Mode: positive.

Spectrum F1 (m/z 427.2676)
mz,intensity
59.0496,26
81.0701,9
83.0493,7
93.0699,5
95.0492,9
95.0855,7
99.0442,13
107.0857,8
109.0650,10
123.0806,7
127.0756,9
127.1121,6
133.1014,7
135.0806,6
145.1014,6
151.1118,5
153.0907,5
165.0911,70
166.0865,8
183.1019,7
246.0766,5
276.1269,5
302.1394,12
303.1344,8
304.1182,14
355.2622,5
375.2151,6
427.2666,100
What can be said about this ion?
Likely the lipid MG 18:1;O3 (C21H40O7, [M+Na]+). This ion alone may not settle the call. (p = 0.75). Retention 224 s.
Annotated peaks: 59.0496 C3H7O+; 81.0701 C6H9+; 83.0493 C5H7O+; 93.0699 C7H9+; 95.0492 C6H7O+; 95.0855 C7H11+; 99.0442 C5H7O2+; 107.0857 C8H11+; 109.0650 C7H9O+; 123.0806 C8H11O+; 127.0756 C7H11O2+; 127.1121 C8H15O+; 133.1014 C10H13+; 135.0806 C9H11O+; 145.1014 C11H13+; 151.1118 C10H15O+; 153.0907 C9H13O2+; 165.0911 C10H13O2+; 183.1019 C10H15O3+; 427.2666 C21H40NaO7+ precursor
